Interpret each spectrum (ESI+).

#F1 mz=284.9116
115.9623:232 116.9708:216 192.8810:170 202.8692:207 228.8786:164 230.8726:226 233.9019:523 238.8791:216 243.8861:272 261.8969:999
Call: Likely inorganic or metal-containing ion. Estimated probability 0.65. Observed at 7.7 min.

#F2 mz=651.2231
81.0332:53[C5H5O+] 139.0800:47 209.8783:71 223.8643:53 337.1048:999[C18H18NaO5+] 338.1133:161[C18H19NaO5+•] 400.7974:59 585.1530:60 648.4321:98 649.4191:45
Call: Best ion formula, uncertain: C36H36NaO10+. Estimated probability 0.60. Observed at 7.3 min.

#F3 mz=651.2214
108.0855:44 117.0868:44 205.0083:43 276.8399:51 337.1070:999 338.1022:101[C16H18O8+•] 339.1187:59[C27H15+] 472.8693:54 632.6531:54 649.4301:43
Call: Best ion formula, uncertain: C36H36NaO10+. Estimated probability 0.72. Observed at 7.3 min.

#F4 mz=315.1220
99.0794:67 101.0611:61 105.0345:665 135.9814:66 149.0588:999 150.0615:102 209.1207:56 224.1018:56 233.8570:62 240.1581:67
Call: Ion formula C18H19O5+; adduct and structure open. A better scan would help confirm this. Observed at 7.1 min.

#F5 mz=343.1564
91.0504:113 97.0666:87 105.0351:195 113.0541:84 159.0858:116 163.0762:999[C10H11O2+] 191.0634:99 192.9725:165 231.2076:145 261.8958:134
Call: Tentatively Di(propylene glycol) dibenzoate, CC(COCC(C)OC(=O)c1ccccc1)OC(=O)c1ccccc1 (C20H22O5, [M+H]+). Estimated probability 0.56. Observed at 7.5 min.
Candidates for C20H22O5 [M+H]+, with the chance of each: Di(propylene glycol) dibenzoate, CC(COCC(C)OC(=O)c1ccccc1)OC(=O)c1ccccc1: 0.56; 2-(2-benzoyloxypropoxy)propyl benzoate, CC(COC(=O)c1ccccc1)OCC(C)OC(=O)c1ccccc1: 0.05; 3-(3-benzoyloxypropoxy)propyl benzoate, O=C(OCCCOCCCOC(=O)c1ccccc1)c1ccccc1: 0.05; something else: 0.34

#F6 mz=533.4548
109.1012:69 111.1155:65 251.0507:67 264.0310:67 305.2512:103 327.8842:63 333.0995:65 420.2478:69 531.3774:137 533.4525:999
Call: Ion formula C32H62NaO4+; adduct and structure open. This ion alone may not settle the call. Observed at 7.8 min.

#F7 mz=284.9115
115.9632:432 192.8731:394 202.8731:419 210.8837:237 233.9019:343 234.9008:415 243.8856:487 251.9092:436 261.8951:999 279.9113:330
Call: Likely inorganic or metal-containing ion. Estimated probability 0.65. Observed at 8.0 min.

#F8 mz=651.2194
175.1343:67[C9H19O3+] 189.0097:48 337.1055:999[C18H18NaO5+] 337.2842:52 338.1117:303 339.1841:115 341.1757:89[C21H25O4+] 357.1891:154 359.1977:57[C23H28NaO2+] 649.4595:57
Call: Best ion formula, uncertain: C36H36NaO10+. A better scan would help confirm this. Estimated probability 0.79. Observed at 8.0 min.

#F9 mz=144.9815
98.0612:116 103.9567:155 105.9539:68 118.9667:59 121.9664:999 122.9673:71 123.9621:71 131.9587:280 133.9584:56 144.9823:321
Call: Likely inorganic or metal-containing ion. Estimated probability 0.80. Observed at 8.1 min.

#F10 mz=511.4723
81.0693:212[C6H9+] 83.0854:247[C6H11+] 85.1003:360 95.0854:232[C7H11+] 135.1150:210 211.2074:297 229.2186:481 247.2428:327[C18H31+] 265.2540:999[C18H33O+] 283.2599:208
Call: Best ion formula, uncertain: C32H63O4+. A better scan would help confirm this. Estimated probability 0.88. Observed at 7.7 min.

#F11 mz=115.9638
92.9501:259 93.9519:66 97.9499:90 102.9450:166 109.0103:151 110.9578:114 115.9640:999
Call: Likely inorganic or metal-containing ion. Estimated probability 0.80. Observed at 7.8 min.

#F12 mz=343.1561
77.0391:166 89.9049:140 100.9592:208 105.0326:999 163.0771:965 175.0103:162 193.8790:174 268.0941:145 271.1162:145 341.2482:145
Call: Ion formula C20H23O5+; adduct and structure open. Some main peaks are unassigned, so the spectrum may be mixed. Observed at 7.3 min.

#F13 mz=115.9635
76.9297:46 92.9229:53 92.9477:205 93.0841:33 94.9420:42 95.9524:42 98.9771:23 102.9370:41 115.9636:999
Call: Likely inorganic or metal-containing ion. Estimated probability 0.65. Observed at 7.3 min.

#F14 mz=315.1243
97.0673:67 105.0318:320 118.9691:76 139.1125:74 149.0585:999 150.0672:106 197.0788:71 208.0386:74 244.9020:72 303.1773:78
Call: Ion formula C18H19O5+; adduct and structure open. A better scan would help confirm this. Observed at 8.0 min.

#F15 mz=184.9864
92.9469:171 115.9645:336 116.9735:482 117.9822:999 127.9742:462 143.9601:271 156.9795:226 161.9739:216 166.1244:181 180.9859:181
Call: Likely inorganic or metal-containing ion. Estimated probability 0.65. Observed at 7.8 min.

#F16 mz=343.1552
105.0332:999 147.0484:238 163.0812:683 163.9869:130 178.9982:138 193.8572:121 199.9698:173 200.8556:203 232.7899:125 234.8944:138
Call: Tentatively Di(propylene glycol) dibenzoate, CC(COCC(C)OC(=O)c1ccccc1)OC(=O)c1ccccc1 (C20H22O5, [M+H]+). Some main peaks are unassigned, so the spectrum may be mixed. Observed at 7.4 min.

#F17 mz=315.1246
105.0314:370 106.0359:81 116.9732:76 134.9947:81 149.0593:999[C9H9O2+] 150.0611:91 167.0688:101 175.9997:99 282.1662:148 294.8949:109
Call: Tentatively Diethylene glycol dibenzoate, O=C(OCCOCCOC(=O)c1ccccc1)c1ccccc1 (C18H18O5, [M+H]+). A better scan would help confirm this. Estimated probability 0.68. Observed at 7.7 min.
Candidates for C18H18O5 [M+H]+, with the chance of each: Diethylene glycol dibenzoate, O=C(OCCOCCOC(=O)c1ccccc1)c1ccccc1: 0.68; something else: 0.32

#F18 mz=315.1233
77.0047:133 105.0333:677[C7H5O+] 114.0764:102 123.1202:135 149.0112:212 149.0594:999[C9H9O2+] 149.1007:138 150.0612:161 177.0959:107 195.1359:123
Call: Likely Diethylene glycol dibenzoate, O=C(OCCOCCOC(=O)c1ccccc1)c1ccccc1 or a close isomer (C18H18O5, [M+H]+). Estimated probability 0.75. Observed at 7.6 min.
Candidates for C18H18O5 [M+H]+, with the chance of each: Diethylene glycol dibenzoate, O=C(OCCOCCOC(=O)c1ccccc1)c1ccccc1: 0.49; something else: 0.51

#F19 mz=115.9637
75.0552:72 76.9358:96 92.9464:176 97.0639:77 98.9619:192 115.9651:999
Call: Likely inorganic or metal-containing ion. Estimated probability 0.65. Observed at 7.9 min.

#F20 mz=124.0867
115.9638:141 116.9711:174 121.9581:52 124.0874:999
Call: Ion formula C6H10N3+; adduct and structure open. A better scan would help confirm this. Observed at 7.8 min.

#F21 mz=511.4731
85.1010:196[C6H13+] 95.0846:194 109.0994:230 123.1176:176[C9H15+] 153.1281:136[C10H17O+] 211.2071:201[C14H27O+] 229.2184:327 247.2283:220[C14H31O3+] 265.2539:999[C18H33O+] 266.2559:359
Call: Best ion formula, uncertain: C32H63O4+. A better scan would help confirm this. Estimated probability 0.88. Observed at 7.7 min.

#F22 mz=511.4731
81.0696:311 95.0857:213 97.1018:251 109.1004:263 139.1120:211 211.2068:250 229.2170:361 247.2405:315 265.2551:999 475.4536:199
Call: Ion formula C32H63O4+; adduct and structure open. Observed at 7.8 min.

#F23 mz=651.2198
133.0864:52 155.0286:57 165.0537:63 206.9160:52 233.1970:58 337.1031:999 338.1108:136[C27H14+•] 398.7560:70 648.4240:63 649.4321:54
Call: Ion formula C36H36NaO10+; adduct and structure open. A better scan would help confirm this. Estimated probability 0.96. Observed at 7.3 min.

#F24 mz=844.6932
121.1001:175 264.2672:237 270.2809:188[C17H36NO+] 282.2808:457[C18H36NO+] 283.2878:196 300.2940:179 664.6281:436[C42H82NO4+] 682.6299:999[C46H82O3+•] 683.6305:451 807.9911:190
Call: Likely formula C48H93NO10 ([M+H]+, ion C48H94NO10+). Estimated probability 0.80. Observed at 7.6 min.

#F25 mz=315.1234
105.0321:258 107.0859:62[C8H11+] 149.0596:999[C9H9O2+] 150.0631:141 175.0333:51 199.1312:88 238.1106:53 269.9214:74 293.9191:53 313.0434:54
Call: Tentatively Diethylene glycol dibenzoate, O=C(OCCOCCOC(=O)c1ccccc1)c1ccccc1 (C18H18O5, [M+H]+). A better scan would help confirm this. Estimated probability 0.68. Observed at 7.7 min.
Candidates for C18H18O5 [M+H]+, with the chance of each: Diethylene glycol dibenzoate, O=C(OCCOCCOC(=O)c1ccccc1)c1ccccc1: 0.68; something else: 0.32

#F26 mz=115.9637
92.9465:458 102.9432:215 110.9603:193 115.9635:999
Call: Likely inorganic or metal-containing ion. Estimated probability 0.80. Observed at 7.3 min.

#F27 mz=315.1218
105.0325:316 115.0755:76[C6H11O2+] 135.1134:84 149.0602:999[C9H9O2+ (*CCOC(=O)c1ccccc1)] 150.0626:311 159.1576:71 183.1081:76 193.0016:76 270.8858:84 294.8899:107
Call: [M+H]+ of C18H18O5, probably Diethylene glycol dibenzoate, O=C(OCCOCCOC(=O)c1ccccc1)c1ccccc1. A better scan would help confirm this. Estimated probability 0.71. Observed at 8.0 min.
Candidates for C18H18O5 [M+H]+, with the chance of each: Diethylene glycol dibenzoate, O=C(OCCOCCOC(=O)c1ccccc1)c1ccccc1: 0.71; something else: 0.29

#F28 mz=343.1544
96.9355:93 105.0348:999[C7H5O+] 131.9367:82 143.0654:82 145.0303:98 159.0106:75 163.0754:668[C10H11O2+] 188.8961:82 210.8789:107 341.1166:87
Call: Likely Di(propylene glycol) dibenzoate, CC(COCC(C)OC(=O)c1ccccc1)OC(=O)c1ccccc1 or a close isomer (C20H22O5, [M+H]+). Estimated probability 0.79. Observed at 7.3 min.
Candidates for C20H22O5 [M+H]+, with the chance of each: Di(propylene glycol) dibenzoate, CC(COCC(C)OC(=O)c1ccccc1)OC(=O)c1ccccc1: 0.46; 3-(2-benzoyloxypropoxy)propyl benzoate, CC(COCCCOC(=O)c1ccccc1)OC(=O)c1ccccc1: 0.16; 3-(3-benzoyloxypropoxy)propyl benzoate, O=C(OCCCOCCCOC(=O)c1ccccc1)c1ccccc1: 0.10; 2-(2-benzoyloxypropoxy)propyl benzoate, CC(COC(=O)c1ccccc1)OCC(C)OC(=O)c1ccccc1: 0.10; something else: 0.18

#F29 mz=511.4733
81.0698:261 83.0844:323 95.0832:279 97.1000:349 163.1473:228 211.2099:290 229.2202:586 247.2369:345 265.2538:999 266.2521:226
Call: Ion formula C32H63O4+; adduct and structure open. Some main peaks are unassigned, so the spectrum may be mixed. Observed at 7.7 min.

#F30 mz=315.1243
87.0546:154 105.0331:595[C7H5O+ benzoyl] 115.9626:115 149.0606:999[C9H9O2+ (*CCOC(=O)c1ccccc1)] 150.0708:109 207.0068:169 251.8659:106 254.9915:148 298.0549:103 301.2054:130
Call: [M+H]+ of C18H18O5, probably Diethylene glycol dibenzoate, O=C(OCCOCCOC(=O)c1ccccc1)c1ccccc1. Estimated probability 0.81. Observed at 8.0 min.
Candidates for C18H18O5 [M+H]+, with the chance of each: Diethylene glycol dibenzoate, O=C(OCCOCCOC(=O)c1ccccc1)c1ccccc1: 0.81; something else: 0.19

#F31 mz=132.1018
86.0964:999[C5H12N+ loss of CH2O2] 88.0030:76 89.0022:81 89.9503:43 109.0176:155 111.0196:106 115.9677:202 116.9716:72 124.9655:119 132.0990:70
Call: Likely formula C6H13NO2 ([M+H]+, ion C6H14NO2+). A better scan would help confirm this. Estimated probability 0.93. Observed at 7.6 min.
Candidates for C6H13NO2 [M+H]+, with the chance of each: Leucine, CC(C)CC(N)C(=O)O: 0.12; Isoleucine, CCC(C)C(N)C(=O)O: 0.06; Norleucine, CCCCC(N)C(=O)O: 0.04; something else: 0.78

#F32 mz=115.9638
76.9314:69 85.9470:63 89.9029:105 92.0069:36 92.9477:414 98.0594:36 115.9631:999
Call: Likely inorganic or metal-containing ion. Estimated probability 0.65. Observed at 7.3 min.

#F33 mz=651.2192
170.9944:62 174.9868:63 184.9869:70 227.0865:74[C18H11+] 337.1057:999[C18H18NaO5+] 338.1073:133 339.1165:69 339.1853:73 341.1813:131 359.1869:63[C21H27O5+]
Call: Best ion formula, uncertain: C36H36NaO10+. A better scan would help confirm this. Estimated probability 0.79. Observed at 7.9 min.

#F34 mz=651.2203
163.1487:50[C12H19+] 167.0370:69 202.0232:64 337.1081:999[C20H17O5+] 338.1138:205 357.1935:67 359.1893:80 490.1244:62 556.7095:49 648.4301:90
Call: Best ion formula, uncertain: C36H36NaO10+. A better scan would help confirm this. Estimated probability 0.72. Observed at 7.9 min.

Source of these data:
Instrument: maXis
This injection: run type: blank
Study: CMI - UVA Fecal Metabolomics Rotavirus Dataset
